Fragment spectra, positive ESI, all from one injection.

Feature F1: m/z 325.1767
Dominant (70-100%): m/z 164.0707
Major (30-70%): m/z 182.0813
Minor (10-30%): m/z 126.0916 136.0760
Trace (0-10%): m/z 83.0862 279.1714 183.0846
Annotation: Ion formula probably C16H25N2O5+. The call may need more than this one scan. Retention 168 s.
Peak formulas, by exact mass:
  182.0813 C9H12NO3+
  164.0707 C9H10NO2+
  136.0760 C8H10NO+
  126.0916 C7H12NO+
  83.0862 C6H11+

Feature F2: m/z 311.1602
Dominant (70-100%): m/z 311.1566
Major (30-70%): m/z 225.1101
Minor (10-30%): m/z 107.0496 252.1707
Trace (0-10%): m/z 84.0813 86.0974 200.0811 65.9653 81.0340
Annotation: Small ions: 107.0496 C7H7O+, 84.0813 C5H10N+, 81.0340 C5H5O+. Formula: undetermined. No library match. Retention 168 s.

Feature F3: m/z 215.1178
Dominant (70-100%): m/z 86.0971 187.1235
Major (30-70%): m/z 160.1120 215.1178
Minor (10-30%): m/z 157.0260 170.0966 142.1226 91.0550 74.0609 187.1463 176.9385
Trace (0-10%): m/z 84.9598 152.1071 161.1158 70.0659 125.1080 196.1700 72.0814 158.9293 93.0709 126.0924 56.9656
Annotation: Ion formula probably C13H15N2O+. Retention 169 s.
Peak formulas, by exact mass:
  215.1178 C13H15N2O+ (precursor)
  187.1235 C12H15N2+ loss of CO
  170.0966 C12H12N+ loss of CH3NO
  160.1120 C11H14N+ loss of C2HNO
  126.0924 C7H12NO+ loss of C6H3N
  93.0709 C7H9+
  91.0550 C7H7+
  74.0609 C3H8NO+
  72.0814 C4H10N+
  70.0659 C4H8N+

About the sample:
Organism or sample type: Rattus norvegicus
Mass spectrometer: Q Exactive
Sample metadata: time: time point 2; strain: Sprague Dawley; treatment: prebiotic diet (GOS and polydextrose); latitude and longitude as deposited: 42.06 N, 87.67 W; method: C18 reverse phase, positive mode, Q Exactive; extract: methanol-water methanol-water (1:1); material: feces
Data set: ONR Primary - Stool and Plasma
